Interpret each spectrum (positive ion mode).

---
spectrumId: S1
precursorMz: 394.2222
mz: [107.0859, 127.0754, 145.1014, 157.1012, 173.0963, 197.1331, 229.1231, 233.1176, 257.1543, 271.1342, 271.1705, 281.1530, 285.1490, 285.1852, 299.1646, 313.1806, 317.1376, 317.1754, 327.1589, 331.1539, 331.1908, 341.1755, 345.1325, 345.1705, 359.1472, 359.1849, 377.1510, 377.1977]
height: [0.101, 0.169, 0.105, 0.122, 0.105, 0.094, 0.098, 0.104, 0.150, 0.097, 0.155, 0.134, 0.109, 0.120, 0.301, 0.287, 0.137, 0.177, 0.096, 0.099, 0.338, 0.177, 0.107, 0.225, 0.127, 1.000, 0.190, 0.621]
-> C21H32NO6+; most likely C21H28O6 as [M+NH4]+. No structure assigned. Confidence 0.96. Observed at 8.6 min.
Fragment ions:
  107.0859 C8H11+
  127.0754 C7H11O2+
  197.1331 C15H17+
  229.1231 C15H17O2+
  233.1176 C14H17O3+
  257.1543 C17H21O2+
  271.1705 C18H23O2+
  285.1490 C18H21O3+
  285.1852 C19H25O2+
  299.1646 C19H23O3+
  313.1806 C20H25O3+
  317.1754 C19H25O4+
  331.1539 C19H23O5+
  331.1908 C20H27O4+
  341.1755 C21H25O4+
  345.1705 C20H25O5+
  377.1977 C21H29O6+

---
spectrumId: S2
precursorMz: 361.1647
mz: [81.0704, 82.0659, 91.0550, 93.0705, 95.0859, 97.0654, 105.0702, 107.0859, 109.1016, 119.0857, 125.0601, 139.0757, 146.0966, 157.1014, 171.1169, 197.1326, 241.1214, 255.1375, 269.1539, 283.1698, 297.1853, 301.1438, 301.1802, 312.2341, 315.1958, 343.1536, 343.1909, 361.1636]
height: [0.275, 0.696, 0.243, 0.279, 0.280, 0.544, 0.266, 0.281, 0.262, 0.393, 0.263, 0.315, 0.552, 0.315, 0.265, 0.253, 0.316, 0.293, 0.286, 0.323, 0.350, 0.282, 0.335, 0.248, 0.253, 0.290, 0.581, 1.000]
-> The ion is C20H25O6+. Confidence 1.00. Observed at 8.5 min.
Fragment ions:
  81.0704 C6H9+
  91.0550 C7H7+
  93.0705 C7H9+
  95.0859 C7H11+
  97.0654 C6H9O+
  105.0702 C8H9+
  107.0859 C8H11+
  109.1016 C8H13+
  119.0857 C9H11+
  125.0601 C7H9O2+
  139.0757 C8H11O2+
  171.1169 C13H15+
  197.1326 C15H17+
  269.1539 C18H21O2+
  283.1698 C19H23O2+
  301.1438 C18H21O4+
  361.1636 C20H25O6+ (precursor)

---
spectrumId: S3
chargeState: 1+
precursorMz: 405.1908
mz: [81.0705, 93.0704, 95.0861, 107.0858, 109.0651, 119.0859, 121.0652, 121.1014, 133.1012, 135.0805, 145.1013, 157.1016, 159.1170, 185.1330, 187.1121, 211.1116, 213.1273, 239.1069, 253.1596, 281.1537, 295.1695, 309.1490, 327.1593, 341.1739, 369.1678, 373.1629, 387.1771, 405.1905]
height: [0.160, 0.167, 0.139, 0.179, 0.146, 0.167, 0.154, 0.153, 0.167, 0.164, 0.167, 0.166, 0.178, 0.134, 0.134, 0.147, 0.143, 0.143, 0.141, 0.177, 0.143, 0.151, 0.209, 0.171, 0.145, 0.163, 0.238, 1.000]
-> C22H29O7+; most likely C22H28O7 as [M+H]+. No structure assigned. Confidence 0.83. Observed at 8.1 min.
Fragment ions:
  81.0705 C6H9+
  93.0704 C7H9+
  95.0861 C7H11+
  107.0858 C8H11+
  109.0651 C7H9O+
  119.0859 C9H11+
  121.0652 C8H9O+
  121.1014 C9H13+
  133.1012 C10H13+
  135.0805 C9H11O+
  159.1170 C12H15+
  185.1330 C14H17+
  187.1121 C13H15O+
  211.1116 C15H15O+
  213.1273 C15H17O+
  239.1069 C16H15O2+
  253.1596 C18H21O+
  281.1537 C19H21O2+
  295.1695 C20H23O2+
  309.1490 C20H21O3+
  327.1593 C20H23O4+
  405.1905 C22H29O7+ (precursor)

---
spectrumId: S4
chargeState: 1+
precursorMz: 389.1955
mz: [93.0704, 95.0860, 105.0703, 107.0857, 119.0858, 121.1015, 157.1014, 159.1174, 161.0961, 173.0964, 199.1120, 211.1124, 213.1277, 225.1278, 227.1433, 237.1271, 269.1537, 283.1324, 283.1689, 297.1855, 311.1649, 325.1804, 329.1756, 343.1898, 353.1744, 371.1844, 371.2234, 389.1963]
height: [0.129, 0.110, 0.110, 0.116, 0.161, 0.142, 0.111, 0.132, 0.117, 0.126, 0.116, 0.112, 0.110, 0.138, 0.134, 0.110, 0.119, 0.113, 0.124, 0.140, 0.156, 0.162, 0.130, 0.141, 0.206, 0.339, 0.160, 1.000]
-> C22H29O6+; most likely C22H28O6 as [M+H]+. No structure assigned. Confidence 0.77. Observed at 8.8 min.
Fragment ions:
  93.0704 C7H9+
  95.0860 C7H11+
  105.0703 C8H9+
  107.0857 C8H11+
  119.0858 C9H11+
  121.1015 C9H13+
  159.1174 C12H15+
  161.0961 C11H13O+
  199.1120 C14H15O+
  211.1124 C15H15O+
  213.1277 C15H17O+
  225.1278 C16H17O+
  227.1433 C16H19O+
  269.1537 C18H21O2+
  297.1855 C20H25O2+
  311.1649 C20H23O3+
  325.1804 C21H25O3+
  329.1756 C20H25O4+
  389.1963 C22H29O6+ (precursor)

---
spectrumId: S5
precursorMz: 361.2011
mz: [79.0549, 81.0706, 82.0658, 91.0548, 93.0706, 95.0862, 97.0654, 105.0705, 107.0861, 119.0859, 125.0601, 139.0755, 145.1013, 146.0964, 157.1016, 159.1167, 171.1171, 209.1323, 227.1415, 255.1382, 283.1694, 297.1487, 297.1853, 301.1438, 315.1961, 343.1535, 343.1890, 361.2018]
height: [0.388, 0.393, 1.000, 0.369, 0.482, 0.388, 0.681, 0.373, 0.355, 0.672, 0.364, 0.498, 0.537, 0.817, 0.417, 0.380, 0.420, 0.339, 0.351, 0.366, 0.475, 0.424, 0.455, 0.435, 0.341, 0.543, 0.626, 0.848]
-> The ion is C21H29O5+. Confidence 1.00. Observed at 8.4 min.
Fragment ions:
  79.0549 C6H7+
  81.0706 C6H9+
  91.0548 C7H7+
  93.0706 C7H9+
  95.0862 C7H11+
  97.0654 C6H9O+
  105.0705 C8H9+
  107.0861 C8H11+
  119.0859 C9H11+
  125.0601 C7H9O2+
  139.0755 C8H11O2+
  159.1167 C12H15+
  171.1171 C13H15+
  209.1323 C16H17+
  255.1382 C17H19O2+
  283.1694 C19H23O2+
  297.1487 C19H21O3+
  297.1853 C20H25O2+
  301.1438 C18H21O4+
  315.1961 C20H27O3+
  361.2018 C21H29O5+ (precursor)

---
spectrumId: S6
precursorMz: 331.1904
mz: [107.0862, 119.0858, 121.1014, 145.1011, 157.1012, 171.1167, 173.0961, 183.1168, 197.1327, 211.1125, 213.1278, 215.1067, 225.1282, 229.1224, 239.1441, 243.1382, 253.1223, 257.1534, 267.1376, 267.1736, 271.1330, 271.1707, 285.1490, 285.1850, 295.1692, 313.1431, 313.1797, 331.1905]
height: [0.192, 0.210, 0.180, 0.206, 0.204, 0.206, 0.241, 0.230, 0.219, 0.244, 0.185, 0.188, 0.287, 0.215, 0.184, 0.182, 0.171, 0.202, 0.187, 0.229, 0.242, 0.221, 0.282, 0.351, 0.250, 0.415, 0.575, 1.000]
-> The ion is C20H27O4+. Confidence 1.00. Observed at 8.3 min.
Fragment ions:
  107.0862 C8H11+
  119.0858 C9H11+
  121.1014 C9H13+
  171.1167 C13H15+
  183.1168 C14H15+
  197.1327 C15H17+
  211.1125 C15H15O+
  213.1278 C15H17O+
  215.1067 C14H15O2+
  225.1282 C16H17O+
  229.1224 C15H17O2+
  239.1441 C17H19O+
  243.1382 C16H19O2+
  253.1223 C17H17O2+
  271.1330 C17H19O3+
  271.1707 C18H23O2+
  285.1490 C18H21O3+
  285.1850 C19H25O2+
  295.1692 C20H23O2+
  331.1905 C20H27O4+ (precursor)

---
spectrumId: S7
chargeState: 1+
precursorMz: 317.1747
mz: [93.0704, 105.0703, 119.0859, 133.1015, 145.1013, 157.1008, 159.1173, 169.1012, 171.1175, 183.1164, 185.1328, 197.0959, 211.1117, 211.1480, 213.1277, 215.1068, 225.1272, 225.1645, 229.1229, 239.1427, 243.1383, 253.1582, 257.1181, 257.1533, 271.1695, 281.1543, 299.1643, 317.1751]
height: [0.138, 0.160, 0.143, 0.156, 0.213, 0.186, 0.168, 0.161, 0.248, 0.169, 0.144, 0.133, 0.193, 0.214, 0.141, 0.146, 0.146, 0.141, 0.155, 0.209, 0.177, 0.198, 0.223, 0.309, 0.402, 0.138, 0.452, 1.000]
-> C19H25O4+; most likely C19H24O4 as [M+H]+. No structure assigned. Confidence 0.75. Observed at 8.7 min.
Fragment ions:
  93.0704 C7H9+
  105.0703 C8H9+
  119.0859 C9H11+
  133.1015 C10H13+
  159.1173 C12H15+
  169.1012 C13H13+
  171.1175 C13H15+
  183.1164 C14H15+
  185.1328 C14H17+
  197.0959 C14H13O+
  211.1117 C15H15O+
  211.1480 C16H19+
  213.1277 C15H17O+
  215.1068 C14H15O2+
  225.1272 C16H17O+
  225.1645 C17H21+
  229.1229 C15H17O2+
  243.1383 C16H19O2+
  257.1181 C16H17O3+
  271.1695 C18H23O2+
  281.1543 C19H21O2+
  299.1643 C19H23O3+
  317.1751 C19H25O4+ (precursor)

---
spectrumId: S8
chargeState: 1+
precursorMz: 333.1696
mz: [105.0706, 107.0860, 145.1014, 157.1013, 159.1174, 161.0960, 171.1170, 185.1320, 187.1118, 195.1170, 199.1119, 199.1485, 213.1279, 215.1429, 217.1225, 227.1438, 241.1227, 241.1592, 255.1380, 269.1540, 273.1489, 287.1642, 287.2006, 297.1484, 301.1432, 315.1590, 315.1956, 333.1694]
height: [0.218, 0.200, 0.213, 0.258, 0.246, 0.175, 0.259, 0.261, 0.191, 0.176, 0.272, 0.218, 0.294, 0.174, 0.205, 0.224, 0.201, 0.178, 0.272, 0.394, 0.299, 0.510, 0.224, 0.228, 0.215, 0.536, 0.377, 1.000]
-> The ion is C19H25O5+. Confidence 1.00. Observed at 8.3 min.
Fragment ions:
  105.0706 C8H9+
  107.0860 C8H11+
  159.1174 C12H15+
  161.0960 C11H13O+
  171.1170 C13H15+
  187.1118 C13H15O+
  195.1170 C15H15+
  199.1119 C14H15O+
  199.1485 C15H19+
  213.1279 C15H17O+
  215.1429 C15H19O+
  217.1225 C14H17O2+
  227.1438 C16H19O+
  241.1227 C16H17O2+
  241.1592 C17H21O+
  255.1380 C17H19O2+
  269.1540 C18H21O2+
  273.1489 C17H21O3+
  287.1642 C18H23O3+
  333.1694 C19H25O5+ (precursor)

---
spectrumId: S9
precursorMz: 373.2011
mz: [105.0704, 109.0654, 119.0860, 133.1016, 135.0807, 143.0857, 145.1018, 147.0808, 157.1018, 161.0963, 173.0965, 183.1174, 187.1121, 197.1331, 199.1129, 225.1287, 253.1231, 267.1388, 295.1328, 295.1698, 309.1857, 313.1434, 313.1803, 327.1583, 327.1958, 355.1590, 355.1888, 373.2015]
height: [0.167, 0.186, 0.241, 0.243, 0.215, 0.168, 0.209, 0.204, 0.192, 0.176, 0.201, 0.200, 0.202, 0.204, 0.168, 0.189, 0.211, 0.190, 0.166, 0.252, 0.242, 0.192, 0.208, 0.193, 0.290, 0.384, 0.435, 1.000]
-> The ion is C22H29O5+. Confidence 0.97. Observed at 8.5 min.
Fragment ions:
  105.0704 C8H9+
  109.0654 C7H9O+
  119.0860 C9H11+
  133.1016 C10H13+
  135.0807 C9H11O+
  143.0857 C11H11+
  147.0808 C10H11O+
  161.0963 C11H13O+
  183.1174 C14H15+
  187.1121 C13H15O+
  197.1331 C15H17+
  199.1129 C14H15O+
  225.1287 C16H17O+
  253.1231 C17H17O2+
  267.1388 C18H19O2+
  295.1328 C19H19O3+
  295.1698 C20H23O2+
  309.1857 C21H25O2+
  313.1434 C19H21O4+
  313.1803 C20H25O3+
  327.1958 C21H27O3+
  373.2015 C22H29O5+ (precursor)

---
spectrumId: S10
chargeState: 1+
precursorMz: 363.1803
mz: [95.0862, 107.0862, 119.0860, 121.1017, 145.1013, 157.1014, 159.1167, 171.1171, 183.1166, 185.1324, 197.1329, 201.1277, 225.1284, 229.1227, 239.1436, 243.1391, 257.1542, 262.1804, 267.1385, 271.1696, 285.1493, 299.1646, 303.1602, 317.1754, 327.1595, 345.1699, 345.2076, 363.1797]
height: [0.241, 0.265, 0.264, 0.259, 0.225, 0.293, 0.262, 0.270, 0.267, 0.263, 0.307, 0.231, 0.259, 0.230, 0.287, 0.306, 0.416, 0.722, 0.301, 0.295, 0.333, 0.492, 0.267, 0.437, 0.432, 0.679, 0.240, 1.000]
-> C20H27O6+; most likely C20H26O6 as [M+H]+. No structure assigned. Confidence 0.92. Observed at 8.3 min.
Fragment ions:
  95.0862 C7H11+
  107.0862 C8H11+
  119.0860 C9H11+
  121.1017 C9H13+
  159.1167 C12H15+
  171.1171 C13H15+
  183.1166 C14H15+
  185.1324 C14H17+
  197.1329 C15H17+
  201.1277 C14H17O+
  225.1284 C16H17O+
  229.1227 C15H17O2+
  239.1436 C17H19O+
  243.1391 C16H19O2+
  257.1542 C17H21O2+
  267.1385 C18H19O2+
  271.1696 C18H23O2+
  285.1493 C18H21O3+
  299.1646 C19H23O3+
  303.1602 C18H23O4+
  317.1754 C19H25O4+
  327.1595 C20H23O4+
  345.1699 C20H25O5+
  363.1797 C20H27O6+ (precursor)

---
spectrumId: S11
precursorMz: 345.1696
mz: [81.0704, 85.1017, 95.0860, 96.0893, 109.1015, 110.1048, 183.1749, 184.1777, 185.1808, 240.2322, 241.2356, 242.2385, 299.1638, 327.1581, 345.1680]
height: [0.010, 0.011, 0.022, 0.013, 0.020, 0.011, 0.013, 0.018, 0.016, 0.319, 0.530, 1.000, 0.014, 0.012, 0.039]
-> The ion is C20H25O5+. A better scan would help confirm this. Some main peaks are unassigned, so the spectrum may be mixed. Observed at 8.5 min.

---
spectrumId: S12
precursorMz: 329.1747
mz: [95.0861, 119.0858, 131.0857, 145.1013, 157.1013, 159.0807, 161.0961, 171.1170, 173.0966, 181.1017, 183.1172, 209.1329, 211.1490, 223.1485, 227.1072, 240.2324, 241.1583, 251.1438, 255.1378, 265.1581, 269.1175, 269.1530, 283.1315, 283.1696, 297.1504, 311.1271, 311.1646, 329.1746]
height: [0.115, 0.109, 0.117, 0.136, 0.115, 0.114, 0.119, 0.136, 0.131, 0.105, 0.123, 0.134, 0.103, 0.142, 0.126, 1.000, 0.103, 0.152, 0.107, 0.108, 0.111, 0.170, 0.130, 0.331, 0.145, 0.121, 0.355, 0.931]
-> The ion is C20H25O4+. Confidence 1.00. Observed at 8.5 min.
Fragment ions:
  95.0861 C7H11+
  119.0858 C9H11+
  131.0857 C10H11+
  159.0807 C11H11O+
  161.0961 C11H13O+
  171.1170 C13H15+
  181.1017 C14H13+
  183.1172 C14H15+
  209.1329 C16H17+
  211.1490 C16H19+
  223.1485 C17H19+
  227.1072 C15H15O2+
  251.1438 C18H19O+
  255.1378 C17H19O2+
  269.1175 C17H17O3+
  283.1696 C19H23O2+
  297.1504 C19H21O3+
  311.1646 C20H23O3+
  329.1746 C20H25O4+ (precursor)

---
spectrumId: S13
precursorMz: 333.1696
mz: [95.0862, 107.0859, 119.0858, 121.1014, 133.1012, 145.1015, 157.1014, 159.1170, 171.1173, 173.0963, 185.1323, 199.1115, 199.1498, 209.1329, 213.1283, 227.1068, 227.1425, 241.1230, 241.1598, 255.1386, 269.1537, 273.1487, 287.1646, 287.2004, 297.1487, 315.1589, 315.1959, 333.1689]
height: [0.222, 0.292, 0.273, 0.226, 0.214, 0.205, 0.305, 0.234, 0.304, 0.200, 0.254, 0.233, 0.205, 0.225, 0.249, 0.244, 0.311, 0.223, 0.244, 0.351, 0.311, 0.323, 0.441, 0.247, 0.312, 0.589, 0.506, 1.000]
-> The ion is C19H25O5+. Confidence 1.00. Observed at 8.5 min.
Fragment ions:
  95.0862 C7H11+
  107.0859 C8H11+
  119.0858 C9H11+
  121.1014 C9H13+
  133.1012 C10H13+
  159.1170 C12H15+
  171.1173 C13H15+
  185.1323 C14H17+
  199.1115 C14H15O+
  209.1329 C16H17+
  213.1283 C15H17O+
  227.1068 C15H15O2+
  241.1230 C16H17O2+
  241.1598 C17H21O+
  255.1386 C17H19O2+
  269.1537 C18H21O2+
  273.1487 C17H21O3+
  287.1646 C18H23O3+
  297.1487 C19H21O3+
  333.1689 C19H25O5+ (precursor)

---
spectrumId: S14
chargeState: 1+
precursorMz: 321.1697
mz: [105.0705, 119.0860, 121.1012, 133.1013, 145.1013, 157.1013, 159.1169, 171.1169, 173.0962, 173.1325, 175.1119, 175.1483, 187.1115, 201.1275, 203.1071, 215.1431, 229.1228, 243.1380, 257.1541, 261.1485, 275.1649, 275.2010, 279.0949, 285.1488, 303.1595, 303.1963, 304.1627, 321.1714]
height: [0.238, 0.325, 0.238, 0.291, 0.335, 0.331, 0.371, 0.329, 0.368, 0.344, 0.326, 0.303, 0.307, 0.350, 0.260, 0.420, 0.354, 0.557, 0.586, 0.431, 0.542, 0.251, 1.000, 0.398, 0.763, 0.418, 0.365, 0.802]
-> C18H25O5+; most likely C18H24O5 as [M+H]+. No structure assigned. Confidence 0.85. Observed at 8.3 min.
Fragment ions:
  105.0705 C8H9+
  119.0860 C9H11+
  121.1012 C9H13+
  133.1013 C10H13+
  159.1169 C12H15+
  171.1169 C13H15+
  173.1325 C13H17+
  175.1119 C12H15O+
  175.1483 C13H19+
  187.1115 C13H15O+
  201.1275 C14H17O+
  203.1071 C13H15O2+
  215.1431 C15H19O+
  229.1228 C15H17O2+
  243.1380 C16H19O2+
  257.1541 C17H21O2+
  261.1485 C16H21O3+
  275.1649 C17H23O3+
  285.1488 C18H21O3+
  303.1595 C18H23O4+
  321.1714 C18H25O5+ (precursor)

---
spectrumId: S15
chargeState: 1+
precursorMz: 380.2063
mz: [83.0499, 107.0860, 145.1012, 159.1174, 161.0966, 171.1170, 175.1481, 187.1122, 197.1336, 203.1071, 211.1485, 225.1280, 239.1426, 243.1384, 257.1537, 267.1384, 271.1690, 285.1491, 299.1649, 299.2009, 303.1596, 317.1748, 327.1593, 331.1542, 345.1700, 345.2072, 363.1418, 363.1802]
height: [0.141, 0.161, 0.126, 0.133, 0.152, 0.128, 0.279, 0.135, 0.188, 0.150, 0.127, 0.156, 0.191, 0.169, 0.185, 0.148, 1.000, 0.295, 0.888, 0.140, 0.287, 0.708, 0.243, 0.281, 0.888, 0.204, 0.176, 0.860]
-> C20H30NO6+; most likely C20H26O6 as [M+NH4]+. No structure assigned. Confidence 0.96. Observed at 8.4 min.
Fragment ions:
  83.0499 C5H7O+
  107.0860 C8H11+
  159.1174 C12H15+
  161.0966 C11H13O+
  171.1170 C13H15+
  175.1481 C13H19+
  187.1122 C13H15O+
  197.1336 C15H17+
  203.1071 C13H15O2+
  211.1485 C16H19+
  243.1384 C16H19O2+
  257.1537 C17H21O2+
  267.1384 C18H19O2+
  285.1491 C18H21O3+
  299.1649 C19H23O3+
  303.1596 C18H23O4+
  317.1748 C19H25O4+
  327.1593 C20H23O4+
  331.1542 C19H23O5+
  345.1700 C20H25O5+
  363.1802 C20H27O6+

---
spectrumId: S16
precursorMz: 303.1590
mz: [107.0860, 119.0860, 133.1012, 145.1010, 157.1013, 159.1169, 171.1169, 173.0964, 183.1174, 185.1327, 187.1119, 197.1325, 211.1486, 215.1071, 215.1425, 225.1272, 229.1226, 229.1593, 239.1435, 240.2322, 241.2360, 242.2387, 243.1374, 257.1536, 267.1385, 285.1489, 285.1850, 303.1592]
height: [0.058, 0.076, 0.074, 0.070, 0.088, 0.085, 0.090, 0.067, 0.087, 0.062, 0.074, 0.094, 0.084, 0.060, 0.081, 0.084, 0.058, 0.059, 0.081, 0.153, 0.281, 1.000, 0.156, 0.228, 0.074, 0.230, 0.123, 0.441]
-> The ion is C18H23O4+. Some main peaks are unassigned, so the spectrum may be mixed. Observed at 8.7 min.

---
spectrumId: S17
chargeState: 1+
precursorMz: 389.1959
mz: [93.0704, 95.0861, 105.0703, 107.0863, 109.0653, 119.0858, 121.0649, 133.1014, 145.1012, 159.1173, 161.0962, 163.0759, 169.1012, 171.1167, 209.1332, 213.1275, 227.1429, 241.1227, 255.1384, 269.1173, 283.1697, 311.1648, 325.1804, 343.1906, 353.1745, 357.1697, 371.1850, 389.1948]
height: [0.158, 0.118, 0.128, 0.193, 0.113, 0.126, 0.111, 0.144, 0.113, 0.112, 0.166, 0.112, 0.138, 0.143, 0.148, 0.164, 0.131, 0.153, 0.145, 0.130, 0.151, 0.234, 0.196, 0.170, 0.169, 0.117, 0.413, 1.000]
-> Losses from the precursor: CH2O2 to 343.1906, CH2O2 + H2O to 325.1804, C6H10O5 to 227.1429, C6H12O6 to 209.1332. By mass alone: 169.1012 C13H13+, 159.1173 C12H15+, 133.1014 C10H13+, 121.0649 C8H9O+, 119.0858 C9H11+, 109.0653 C7H9O+, 107.0863 C8H11+, 105.0703 C8H9+, 95.0861 C7H11+, 93.0704 C7H9+. No formula scored well. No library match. Observed at 8.6 min.

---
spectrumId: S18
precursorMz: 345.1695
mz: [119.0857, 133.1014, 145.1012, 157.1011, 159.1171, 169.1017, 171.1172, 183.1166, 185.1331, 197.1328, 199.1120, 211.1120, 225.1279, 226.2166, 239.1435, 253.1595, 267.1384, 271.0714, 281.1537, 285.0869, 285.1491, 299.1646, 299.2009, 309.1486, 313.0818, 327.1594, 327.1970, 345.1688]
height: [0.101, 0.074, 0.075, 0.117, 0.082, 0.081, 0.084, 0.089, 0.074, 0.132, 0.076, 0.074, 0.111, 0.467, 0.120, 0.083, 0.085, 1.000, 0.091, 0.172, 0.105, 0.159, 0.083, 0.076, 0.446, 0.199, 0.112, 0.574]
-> The ion is C20H25O5+. Some main peaks are unassigned, so the spectrum may be mixed. Observed at 8.4 min.

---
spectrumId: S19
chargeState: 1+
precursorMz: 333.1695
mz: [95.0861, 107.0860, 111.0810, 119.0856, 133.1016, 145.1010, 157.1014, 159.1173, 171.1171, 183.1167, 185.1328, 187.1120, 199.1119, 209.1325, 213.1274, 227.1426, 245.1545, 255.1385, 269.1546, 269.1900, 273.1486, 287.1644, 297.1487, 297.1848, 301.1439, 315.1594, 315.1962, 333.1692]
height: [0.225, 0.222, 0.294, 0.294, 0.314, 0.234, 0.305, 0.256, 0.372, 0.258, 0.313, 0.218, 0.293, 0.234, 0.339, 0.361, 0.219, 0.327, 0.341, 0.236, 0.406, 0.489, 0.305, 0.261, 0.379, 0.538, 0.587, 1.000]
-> The ion is C19H25O5+. Confidence 1.00. Observed at 8.7 min.
Fragment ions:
  95.0861 C7H11+
  107.0860 C8H11+
  111.0810 C7H11O+
  119.0856 C9H11+
  133.1016 C10H13+
  159.1173 C12H15+
  171.1171 C13H15+
  183.1167 C14H15+
  185.1328 C14H17+
  187.1120 C13H15O+
  199.1119 C14H15O+
  209.1325 C16H17+
  213.1274 C15H17O+
  245.1545 C16H21O2+
  255.1385 C17H19O2+
  269.1546 C18H21O2+
  273.1486 C17H21O3+
  287.1644 C18H23O3+
  297.1487 C19H21O3+
  301.1439 C18H21O4+
  315.1594 C19H23O4+
  333.1692 C19H25O5+ (precursor)

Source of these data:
Source given for the study: environmental samples
MS platform: Q Exactive
Preparation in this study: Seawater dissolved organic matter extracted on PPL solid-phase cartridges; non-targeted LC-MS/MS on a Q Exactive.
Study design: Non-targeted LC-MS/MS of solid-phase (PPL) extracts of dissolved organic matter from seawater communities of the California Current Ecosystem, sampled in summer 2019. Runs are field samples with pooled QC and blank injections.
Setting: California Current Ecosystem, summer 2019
Extract: PPL solid-phase extraction
Material: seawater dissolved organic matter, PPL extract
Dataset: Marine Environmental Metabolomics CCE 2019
